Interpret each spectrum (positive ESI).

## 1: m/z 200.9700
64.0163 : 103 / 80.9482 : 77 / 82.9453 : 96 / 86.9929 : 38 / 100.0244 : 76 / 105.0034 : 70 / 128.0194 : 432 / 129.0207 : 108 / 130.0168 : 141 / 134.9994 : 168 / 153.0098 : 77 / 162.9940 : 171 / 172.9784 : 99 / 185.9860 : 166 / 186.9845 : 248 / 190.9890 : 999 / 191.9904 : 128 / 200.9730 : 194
Likely inorganic or metal-containing ion. A better scan would help confirm this. RT 0.2 min.

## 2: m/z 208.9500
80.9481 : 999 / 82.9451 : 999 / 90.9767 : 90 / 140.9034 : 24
Likely inorganic or metal-containing ion. RT 0.2 min.

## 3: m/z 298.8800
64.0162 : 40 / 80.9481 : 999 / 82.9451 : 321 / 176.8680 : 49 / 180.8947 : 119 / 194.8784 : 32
Likely inorganic or metal-containing ion. RT 0.2 min.

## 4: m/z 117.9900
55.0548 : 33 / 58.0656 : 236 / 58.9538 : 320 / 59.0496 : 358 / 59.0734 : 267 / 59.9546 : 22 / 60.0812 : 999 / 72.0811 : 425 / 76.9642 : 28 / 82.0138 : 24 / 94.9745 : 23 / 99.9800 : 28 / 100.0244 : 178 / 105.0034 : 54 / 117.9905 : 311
Formula: undetermined. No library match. RT 0.3 min.

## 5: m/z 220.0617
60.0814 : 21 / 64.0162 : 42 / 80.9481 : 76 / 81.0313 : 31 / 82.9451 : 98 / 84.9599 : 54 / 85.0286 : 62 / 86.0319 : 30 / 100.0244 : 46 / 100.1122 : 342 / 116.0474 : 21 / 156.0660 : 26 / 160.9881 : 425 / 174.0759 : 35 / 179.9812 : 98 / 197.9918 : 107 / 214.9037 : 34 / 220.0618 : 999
Best ion formula, uncertain: C6H15NNaO4S+. This ion alone may not settle the call. RT 0.3 min.
Peak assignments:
  60.0814 C3H10N+
  81.0313 C3H6NaO+
  85.0286 C4H5O2+
  100.1122 C6H14N+
  160.9881 C3H6NaO4S+
  220.0618 C6H15NNaO4S+ (precursor)

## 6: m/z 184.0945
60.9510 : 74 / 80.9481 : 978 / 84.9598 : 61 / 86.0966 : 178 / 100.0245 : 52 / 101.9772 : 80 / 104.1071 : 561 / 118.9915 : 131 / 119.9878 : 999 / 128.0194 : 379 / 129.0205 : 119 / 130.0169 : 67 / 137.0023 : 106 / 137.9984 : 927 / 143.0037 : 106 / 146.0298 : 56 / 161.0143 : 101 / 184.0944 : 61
Best ion formula, uncertain: C7H15NNaO3+. A better scan would help confirm this. Some main peaks are unassigned, so the spectrum may be mixed. RT 0.3 min.

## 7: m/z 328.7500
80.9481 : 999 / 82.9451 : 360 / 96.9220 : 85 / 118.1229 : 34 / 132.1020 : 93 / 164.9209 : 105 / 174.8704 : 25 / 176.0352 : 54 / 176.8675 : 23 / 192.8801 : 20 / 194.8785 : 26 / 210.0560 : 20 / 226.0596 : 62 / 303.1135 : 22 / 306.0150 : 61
Likely inorganic or metal-containing ion. RT 0.3 min.

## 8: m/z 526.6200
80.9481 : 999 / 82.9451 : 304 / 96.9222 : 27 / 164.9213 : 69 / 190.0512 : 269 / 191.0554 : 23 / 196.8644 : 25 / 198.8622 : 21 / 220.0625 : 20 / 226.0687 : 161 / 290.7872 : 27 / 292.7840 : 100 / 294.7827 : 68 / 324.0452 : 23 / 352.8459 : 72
Likely inorganic or metal-containing ion. RT 0.3 min.

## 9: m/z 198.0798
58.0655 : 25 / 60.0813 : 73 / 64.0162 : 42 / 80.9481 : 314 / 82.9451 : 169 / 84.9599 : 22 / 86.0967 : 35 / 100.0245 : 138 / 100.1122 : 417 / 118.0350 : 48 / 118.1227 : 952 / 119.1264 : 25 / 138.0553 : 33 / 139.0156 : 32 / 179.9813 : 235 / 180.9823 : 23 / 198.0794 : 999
Best ion formula, uncertain: C6H16NO4S+. A better scan would help confirm this. RT 0.3 min.
Peak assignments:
  60.0813 C3H10N+
  100.1122 C6H14N+
  118.1227 C6H16NO+
  198.0794 C6H16NO4S+ (precursor)
Candidates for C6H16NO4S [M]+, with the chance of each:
  CC(C[N+](C)(C)C)OS(=O)(=O)O (in silico) (15%)
  other (85%)

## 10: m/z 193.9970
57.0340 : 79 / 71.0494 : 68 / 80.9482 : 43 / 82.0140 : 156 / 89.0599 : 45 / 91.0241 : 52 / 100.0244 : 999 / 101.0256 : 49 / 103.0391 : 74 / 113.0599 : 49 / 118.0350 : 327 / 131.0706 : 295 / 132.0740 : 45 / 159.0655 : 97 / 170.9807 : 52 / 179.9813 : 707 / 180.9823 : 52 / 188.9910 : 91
Formula: undetermined. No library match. RT 0.3 min.

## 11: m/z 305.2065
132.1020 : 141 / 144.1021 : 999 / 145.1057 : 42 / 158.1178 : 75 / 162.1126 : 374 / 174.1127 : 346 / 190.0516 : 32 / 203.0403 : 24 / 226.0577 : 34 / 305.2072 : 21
Best ion formula, uncertain: C14H29N2O5+. Likely class: Carboxylic acids and derivatives. RT 0.3 min.
Peak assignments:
  132.1020 C6H14NO2+
  144.1021 C7H14NO2+
  158.1178 C8H16NO2+
  162.1126 C7H16NO3+
  174.1127 C8H16NO3+
  305.2072 C14H29N2O5+ (precursor)
Candidates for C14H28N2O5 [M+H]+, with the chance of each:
  CCC(C)C(N)C(=O)OCOCOC(=O)C(N)C(C)CC (9%)
  CC(C)CC(N)C(=O)OCOCOC(=O)C(N)CC(C)C (in silico) (4%)
  other (87%)

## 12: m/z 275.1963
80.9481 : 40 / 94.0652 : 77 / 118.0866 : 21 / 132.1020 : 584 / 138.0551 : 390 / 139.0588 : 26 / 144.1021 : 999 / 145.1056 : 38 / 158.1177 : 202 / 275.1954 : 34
Best ion formula, uncertain: C13H27N2O4+. Likely class: Carboxylic acids and derivatives. RT 0.3 min.
Peak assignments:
  94.0652 C6H8N+
  132.1020 C6H14NO2+
  138.0551 C7H8NO2+
  144.1021 C7H14NO2+
  158.1177 C8H16NO2+
  275.1954 C13H27N2O4+ (precursor)

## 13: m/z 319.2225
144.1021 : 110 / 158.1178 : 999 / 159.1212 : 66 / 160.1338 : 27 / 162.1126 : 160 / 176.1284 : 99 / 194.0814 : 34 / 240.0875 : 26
Candidate ion formulas, none certain: C15H31N2O5+ (score 0.71, explains 76%). If right, neutral C15H30N2O5, [M+H]+. Assuming C15H31N2O5+: fragment formulas: 176.1284 C8H18NO3+, 162.1126 C7H16NO3+, 158.1178 C8H16NO2+, 144.1021 C7H14NO2+. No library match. RT 0.4 min.

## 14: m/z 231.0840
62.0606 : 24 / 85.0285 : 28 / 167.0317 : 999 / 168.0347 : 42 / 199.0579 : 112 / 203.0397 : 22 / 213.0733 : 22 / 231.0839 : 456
C8H16NaO6+; most likely C8H16O6 as [M+Na]+. No structure assigned. A better scan would help confirm this. RT 0.4 min.
Peak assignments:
  199.0579 C7H12NaO5+
  231.0839 C8H16NaO6+ (precursor)
Candidates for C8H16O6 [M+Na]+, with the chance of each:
  Eleutheroside C, CCOC1OC(CO)C(O)C(O)C1O (28%)
  Ethyl alpha-fructofuranoside, CCOC1(CO)OC(CO)C(O)C1O (7%)
  other (65%)

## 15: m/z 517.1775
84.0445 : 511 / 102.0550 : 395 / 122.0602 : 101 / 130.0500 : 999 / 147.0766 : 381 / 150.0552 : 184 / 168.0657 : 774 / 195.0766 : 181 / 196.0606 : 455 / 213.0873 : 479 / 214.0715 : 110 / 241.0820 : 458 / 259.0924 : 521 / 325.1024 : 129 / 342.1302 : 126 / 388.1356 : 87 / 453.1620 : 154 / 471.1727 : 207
Best ion formula, uncertain: C20H29N4O12+. Likely class: Carboxylic acids and derivatives. RT 0.4 min.
Peak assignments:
  84.0445 C4H6NO+
  102.0550 C4H8NO2+
  122.0602 C7H8NO+
  130.0500 C5H8NO3+
  147.0766 C5H11N2O3+
  150.0552 C8H8NO2+
  168.0657 C8H10NO3+
  195.0766 C9H11N2O3+
  196.0606 C9H10NO4+
  213.0873 C9H13N2O4+
  214.0715 C9H12NO5+
  241.0820 C10H13N2O5+
  259.0924 C10H15N2O6+
  325.1024 C14H17N2O7+
  342.1302 C14H20N3O7+
  388.1356 C15H22N3O9+
  453.1620 C19H25N4O9+
  471.1727 C19H27N4O10+

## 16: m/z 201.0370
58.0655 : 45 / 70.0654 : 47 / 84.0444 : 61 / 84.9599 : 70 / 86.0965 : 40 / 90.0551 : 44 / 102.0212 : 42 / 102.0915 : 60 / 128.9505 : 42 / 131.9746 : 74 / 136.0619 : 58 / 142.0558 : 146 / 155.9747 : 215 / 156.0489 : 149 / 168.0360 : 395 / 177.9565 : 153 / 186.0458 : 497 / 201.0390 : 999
Formula: undetermined. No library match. RT 0.4 min.

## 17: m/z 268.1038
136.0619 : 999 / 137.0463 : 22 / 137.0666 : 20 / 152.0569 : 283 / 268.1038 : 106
Tentatively Adenosine, Nc1ncnc2c1ncn2C1OC(CO)C(O)C1O (C10H13N5O4, [M+H]+). Likely class: Purine nucleosides. RT 0.4 min.
Peak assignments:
  136.0619 C5H6N5+
  152.0569 C5H6N5O+
  268.1038 C10H14N5O4+ (precursor)
Candidates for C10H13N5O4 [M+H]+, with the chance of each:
  Adenosine, Nc1ncnc2c1ncn2C1OC(CO)C(O)C1O (68%)
  other (32%)

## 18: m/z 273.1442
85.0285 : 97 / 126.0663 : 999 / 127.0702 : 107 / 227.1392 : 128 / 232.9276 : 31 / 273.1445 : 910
Best ion formula, uncertain: C12H21N2O5+. A better scan would help confirm this. RT 0.4 min.

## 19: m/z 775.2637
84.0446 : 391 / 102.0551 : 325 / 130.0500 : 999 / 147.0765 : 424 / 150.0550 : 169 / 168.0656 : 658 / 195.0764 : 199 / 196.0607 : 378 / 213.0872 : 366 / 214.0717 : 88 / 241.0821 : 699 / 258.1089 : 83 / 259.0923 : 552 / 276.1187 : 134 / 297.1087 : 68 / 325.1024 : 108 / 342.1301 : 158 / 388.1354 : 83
C30H43N6O18+; most likely C30H42N6O18 as [M+H]+. No structure assigned. RT 0.4 min.
Peak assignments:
  84.0446 C4H6NO+
  102.0551 C4H8NO2+
  130.0500 C5H8NO3+
  147.0765 C5H11N2O3+
  150.0550 C8H8NO2+
  168.0656 C8H10NO3+
  195.0764 C9H11N2O3+
  258.1089 C10H16N3O5+
  259.0923 C10H15N2O6+
  276.1187 C10H18N3O6+
  342.1301 C14H20N3O7+

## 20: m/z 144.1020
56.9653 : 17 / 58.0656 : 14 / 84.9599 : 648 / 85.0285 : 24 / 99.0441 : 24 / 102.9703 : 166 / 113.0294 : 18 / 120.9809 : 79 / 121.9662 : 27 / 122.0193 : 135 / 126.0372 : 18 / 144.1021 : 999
Best ion formula, uncertain: C7H14NO2+. RT 0.5 min.

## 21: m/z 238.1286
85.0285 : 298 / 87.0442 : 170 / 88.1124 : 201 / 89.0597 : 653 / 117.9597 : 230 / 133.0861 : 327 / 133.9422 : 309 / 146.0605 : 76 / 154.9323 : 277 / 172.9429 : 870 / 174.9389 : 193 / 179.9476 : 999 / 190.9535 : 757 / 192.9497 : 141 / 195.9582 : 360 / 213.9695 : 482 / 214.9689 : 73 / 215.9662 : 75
Best ion formula, uncertain: C9H20NO6+. This ion alone may not settle the call. Some main peaks are unassigned, so the spectrum may be mixed. RT 0.5 min.

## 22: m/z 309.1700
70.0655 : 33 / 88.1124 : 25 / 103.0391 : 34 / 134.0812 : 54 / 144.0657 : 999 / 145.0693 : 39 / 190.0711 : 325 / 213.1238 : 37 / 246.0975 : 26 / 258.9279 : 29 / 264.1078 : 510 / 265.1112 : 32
Low-mass fragments fit 144.0657 C6H10NO3+, 134.0812 C5H12NO3+. Formula: undetermined. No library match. RT 0.5 min.

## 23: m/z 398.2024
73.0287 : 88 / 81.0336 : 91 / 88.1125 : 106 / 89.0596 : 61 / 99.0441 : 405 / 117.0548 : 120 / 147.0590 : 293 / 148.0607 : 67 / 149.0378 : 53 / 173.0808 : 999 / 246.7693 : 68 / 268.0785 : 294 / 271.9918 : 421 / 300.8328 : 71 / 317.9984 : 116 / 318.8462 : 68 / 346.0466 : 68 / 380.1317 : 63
C17H28N5O6+; most likely C17H27N5O6 as [M+H]+. No structure assigned. A better scan would help confirm this. RT 0.5 min.
Peak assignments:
  73.0287 C3H5O2+
  81.0336 C5H5O+
  88.1125 C5H14N+
  89.0596 C4H9O2+
  99.0441 C5H7O2+
  117.0548 C5H9O3+
  173.0808 C8H13O4+
Candidates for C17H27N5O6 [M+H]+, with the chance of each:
  CC(C)CC(NC(=O)C(CCC(=O)O)NC(=O)C(N)Cc1cnc[nH]1)C(=O)O (7%)
  CCC(C)C(NC(=O)C(CCC(=O)O)NC(=O)C(N)Cc1cnc[nH]1)C(=O)O (5%)
  other (88%)

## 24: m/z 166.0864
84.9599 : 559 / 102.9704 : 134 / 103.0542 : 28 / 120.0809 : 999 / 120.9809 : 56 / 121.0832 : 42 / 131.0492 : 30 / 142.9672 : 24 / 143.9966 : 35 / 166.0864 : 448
Likely Phenylalanine, NC(Cc1ccccc1)C(=O)O (C9H11NO2, [M+H]+). RT 0.5 min.
Peak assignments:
  120.0809 C8H10N+ phenylalanine immonium
  166.0864 C9H12NO2+ (precursor)
Candidates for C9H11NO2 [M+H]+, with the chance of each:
  Phenylalanine, NC(Cc1ccccc1)C(=O)O (83%)
  other (17%)

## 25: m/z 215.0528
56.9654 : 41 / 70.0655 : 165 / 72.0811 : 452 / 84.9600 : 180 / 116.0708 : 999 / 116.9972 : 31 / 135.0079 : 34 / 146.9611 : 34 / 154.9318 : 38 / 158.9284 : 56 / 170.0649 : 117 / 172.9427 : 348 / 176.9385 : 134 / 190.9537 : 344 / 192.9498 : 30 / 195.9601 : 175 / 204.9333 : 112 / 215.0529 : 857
Formula: undetermined. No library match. RT 0.5 min.

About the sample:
Source given for the study: environmental samples
MS platform: Q Exactive
Preparation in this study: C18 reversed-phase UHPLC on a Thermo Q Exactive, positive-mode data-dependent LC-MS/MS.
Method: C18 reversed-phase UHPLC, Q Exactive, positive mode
Dataset: EMP 500 Metabolomics
Tags: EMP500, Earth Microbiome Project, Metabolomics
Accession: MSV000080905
